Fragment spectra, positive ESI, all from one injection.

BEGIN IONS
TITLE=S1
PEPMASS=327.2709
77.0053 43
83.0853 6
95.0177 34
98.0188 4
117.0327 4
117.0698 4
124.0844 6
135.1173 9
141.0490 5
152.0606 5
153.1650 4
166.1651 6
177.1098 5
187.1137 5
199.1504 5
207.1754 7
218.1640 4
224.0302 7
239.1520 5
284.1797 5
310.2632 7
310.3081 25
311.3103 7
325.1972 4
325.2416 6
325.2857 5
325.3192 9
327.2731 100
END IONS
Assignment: Small ions: 117.0698 C9H9+, 83.0853 C6H11+. No formula scored well. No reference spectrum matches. Retention 400 s.

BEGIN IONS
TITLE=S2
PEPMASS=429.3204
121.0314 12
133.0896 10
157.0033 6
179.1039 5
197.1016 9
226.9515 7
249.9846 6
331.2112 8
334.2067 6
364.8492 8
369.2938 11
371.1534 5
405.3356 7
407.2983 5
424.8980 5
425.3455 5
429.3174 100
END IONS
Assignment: Best ion formula, uncertain: C24H45O6+. A better scan would help confirm this. Retention 402 s.

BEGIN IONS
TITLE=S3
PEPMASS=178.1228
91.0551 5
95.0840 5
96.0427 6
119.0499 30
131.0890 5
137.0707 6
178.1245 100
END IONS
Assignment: Precursor loses C3H9N to 119.0499. Tentative formulas, best first: C11H16NO+ 0.24. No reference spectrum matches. Retention 403 s.

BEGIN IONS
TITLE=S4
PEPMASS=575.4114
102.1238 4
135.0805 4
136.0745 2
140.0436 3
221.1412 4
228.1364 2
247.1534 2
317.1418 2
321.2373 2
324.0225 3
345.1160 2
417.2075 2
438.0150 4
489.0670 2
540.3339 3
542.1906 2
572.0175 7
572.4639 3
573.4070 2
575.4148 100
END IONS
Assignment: Best ion formula, uncertain: C29H60NaO9+. This ion alone may not settle the call. Retention 407 s.

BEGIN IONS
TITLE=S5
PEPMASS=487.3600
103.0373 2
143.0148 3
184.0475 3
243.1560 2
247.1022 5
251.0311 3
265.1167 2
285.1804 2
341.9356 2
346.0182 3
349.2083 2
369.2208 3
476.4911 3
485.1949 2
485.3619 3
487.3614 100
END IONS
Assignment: Best ion formula, uncertain: C25H52NaO7+. This ion alone may not settle the call. Retention 408 s.

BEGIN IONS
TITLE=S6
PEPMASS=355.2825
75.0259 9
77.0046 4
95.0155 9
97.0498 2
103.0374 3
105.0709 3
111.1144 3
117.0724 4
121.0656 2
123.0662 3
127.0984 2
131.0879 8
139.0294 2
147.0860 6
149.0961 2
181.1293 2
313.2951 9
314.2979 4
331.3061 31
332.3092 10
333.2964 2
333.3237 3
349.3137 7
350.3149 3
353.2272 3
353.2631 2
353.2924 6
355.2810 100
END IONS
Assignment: Best ion formula, uncertain: C21H39O4+. A better scan would help confirm this. Retention 409 s.

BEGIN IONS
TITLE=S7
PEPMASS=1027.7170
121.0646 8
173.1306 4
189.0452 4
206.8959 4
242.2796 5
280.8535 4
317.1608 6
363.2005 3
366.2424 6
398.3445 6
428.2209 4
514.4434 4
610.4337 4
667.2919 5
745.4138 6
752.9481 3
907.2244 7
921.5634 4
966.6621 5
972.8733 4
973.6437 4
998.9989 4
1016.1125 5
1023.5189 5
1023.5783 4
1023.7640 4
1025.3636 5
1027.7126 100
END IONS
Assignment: Best ion formula, uncertain: C51H104NaO18+. This ion alone may not settle the call. Retention 411 s.

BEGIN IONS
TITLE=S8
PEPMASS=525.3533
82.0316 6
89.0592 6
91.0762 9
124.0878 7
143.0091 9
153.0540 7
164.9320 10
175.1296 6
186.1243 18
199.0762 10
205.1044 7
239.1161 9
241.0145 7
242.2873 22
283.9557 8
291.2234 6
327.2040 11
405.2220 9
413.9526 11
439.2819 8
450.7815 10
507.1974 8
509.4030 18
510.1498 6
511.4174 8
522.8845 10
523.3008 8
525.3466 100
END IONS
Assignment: Small ions: 91.0762 C4H11O2+, 89.0592 C4H9O2+. Commonly read as 89.0592 (polyethylene glycol unit), though other structures fit. No formula scored well. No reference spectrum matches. Retention 411 s.

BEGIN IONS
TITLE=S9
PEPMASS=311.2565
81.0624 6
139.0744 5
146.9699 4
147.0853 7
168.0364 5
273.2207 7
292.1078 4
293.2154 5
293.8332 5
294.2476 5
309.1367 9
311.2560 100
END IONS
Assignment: Best ion formula, uncertain: C19H35O3+. A better scan would help confirm this. Retention 413 s.

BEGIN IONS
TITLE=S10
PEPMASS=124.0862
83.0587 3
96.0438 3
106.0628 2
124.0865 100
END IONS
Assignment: Composition C6H10N3+; not identified further. A better scan would help confirm this. Retention 429 s.

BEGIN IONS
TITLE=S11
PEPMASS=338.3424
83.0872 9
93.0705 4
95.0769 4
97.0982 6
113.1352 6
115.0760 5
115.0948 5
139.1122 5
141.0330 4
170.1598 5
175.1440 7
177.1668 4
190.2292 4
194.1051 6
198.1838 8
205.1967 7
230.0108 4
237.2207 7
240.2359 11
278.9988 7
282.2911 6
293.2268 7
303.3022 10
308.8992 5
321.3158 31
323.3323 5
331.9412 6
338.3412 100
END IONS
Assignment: Best ion formula, uncertain: C22H44NO+. Retention 430 s.

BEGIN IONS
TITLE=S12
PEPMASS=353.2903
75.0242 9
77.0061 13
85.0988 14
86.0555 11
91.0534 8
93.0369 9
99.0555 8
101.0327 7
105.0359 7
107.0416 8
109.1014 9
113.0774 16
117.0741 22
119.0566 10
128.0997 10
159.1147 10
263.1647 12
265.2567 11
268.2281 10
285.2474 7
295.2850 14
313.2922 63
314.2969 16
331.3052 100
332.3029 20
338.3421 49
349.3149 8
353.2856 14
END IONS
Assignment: Small ions: 109.1014 C8H13+, 99.0555 C4H7N2O+, 91.0534 C7H7+. No formula scored well. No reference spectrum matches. Retention 431 s.

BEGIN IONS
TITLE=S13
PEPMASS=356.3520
75.0263 3
79.0205 7
81.0688 3
83.0847 10 C6H11+
86.0619 3
95.0851 5 C7H11+
97.1014 4 C7H13+
111.1171 5 C8H15+
117.0749 6
121.1026 2
125.0964 3
131.0927 3
147.0843 9
156.1367 3
181.1617 2
184.1702 4
195.1352 3
240.2305 6 C15H30NO+ (loss of C7H16O)
303.3063 6
313.2911 11
314.2891 7
321.3208 8
331.3001 34
332.3006 22
338.3402 100 C22H44NO+ (loss of H2O)
339.3480 10
349.2664 3
354.3167 15
END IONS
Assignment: C22H46NO2+; most likely C22H45NO2 as [M+H]+. No structure assigned. Retention 432 s.

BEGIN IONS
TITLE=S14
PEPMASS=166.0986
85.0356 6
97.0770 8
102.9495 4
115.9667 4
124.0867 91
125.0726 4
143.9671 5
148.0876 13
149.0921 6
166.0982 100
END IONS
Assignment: Precursor loses H2O to 148.0876, C2H2O to 124.0867. No formula scored well. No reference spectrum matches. Retention 433 s.

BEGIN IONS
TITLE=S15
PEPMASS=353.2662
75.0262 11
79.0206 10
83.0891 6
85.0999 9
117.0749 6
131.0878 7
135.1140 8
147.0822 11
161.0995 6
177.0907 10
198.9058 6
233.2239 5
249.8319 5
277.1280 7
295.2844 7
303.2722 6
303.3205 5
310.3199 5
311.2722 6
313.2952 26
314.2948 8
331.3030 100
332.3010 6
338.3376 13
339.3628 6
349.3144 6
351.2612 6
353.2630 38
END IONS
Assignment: Best ion formula, uncertain: C19H38NaO4+. This ion alone may not settle the call. Some main peaks are unassigned, so the spectrum may be mixed. Retention 433 s.

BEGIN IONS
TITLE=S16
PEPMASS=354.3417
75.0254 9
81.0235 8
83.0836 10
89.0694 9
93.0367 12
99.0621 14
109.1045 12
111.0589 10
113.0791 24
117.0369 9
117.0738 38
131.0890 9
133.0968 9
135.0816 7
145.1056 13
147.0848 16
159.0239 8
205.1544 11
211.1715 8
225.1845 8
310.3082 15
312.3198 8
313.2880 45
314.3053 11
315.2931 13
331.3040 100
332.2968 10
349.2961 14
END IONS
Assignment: Small ions: 133.0968 C5H13N2O2+. No formula scored well. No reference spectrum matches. Retention 439 s.

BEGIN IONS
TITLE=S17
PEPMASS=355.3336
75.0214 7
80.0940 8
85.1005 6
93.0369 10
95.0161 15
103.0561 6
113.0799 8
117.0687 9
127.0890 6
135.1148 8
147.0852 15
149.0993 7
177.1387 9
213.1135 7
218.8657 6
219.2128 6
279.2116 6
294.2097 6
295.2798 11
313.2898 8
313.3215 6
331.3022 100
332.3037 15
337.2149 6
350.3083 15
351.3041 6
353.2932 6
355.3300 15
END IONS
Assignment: Small ions: 85.1005 C6H13+. No formula scored well. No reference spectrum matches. Retention 440 s.

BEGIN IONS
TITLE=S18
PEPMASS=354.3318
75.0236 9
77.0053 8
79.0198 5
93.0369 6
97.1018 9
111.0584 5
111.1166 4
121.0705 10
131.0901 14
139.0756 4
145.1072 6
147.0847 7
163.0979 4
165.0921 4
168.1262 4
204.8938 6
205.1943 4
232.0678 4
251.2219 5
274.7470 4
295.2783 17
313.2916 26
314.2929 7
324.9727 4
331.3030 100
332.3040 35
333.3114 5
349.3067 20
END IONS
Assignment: Small ions: 145.1072 C5H13N4O+, 97.1018 C7H13+. No formula scored well. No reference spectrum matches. Retention 441 s.

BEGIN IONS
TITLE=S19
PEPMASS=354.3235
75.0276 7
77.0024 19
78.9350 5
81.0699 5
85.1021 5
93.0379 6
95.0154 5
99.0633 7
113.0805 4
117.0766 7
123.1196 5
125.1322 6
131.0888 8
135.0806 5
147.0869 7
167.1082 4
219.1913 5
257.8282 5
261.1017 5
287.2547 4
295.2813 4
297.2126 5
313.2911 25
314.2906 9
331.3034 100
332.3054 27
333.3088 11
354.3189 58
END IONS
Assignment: Small ions: 125.1322 C9H17+, 81.0699 C6H9+. No formula scored well. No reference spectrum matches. Retention 448 s.

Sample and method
MS platform: maXis
Study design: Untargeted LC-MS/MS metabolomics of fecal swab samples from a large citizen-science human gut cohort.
Run type: blank
Dataset: AmericanGut3K dataset
Accession: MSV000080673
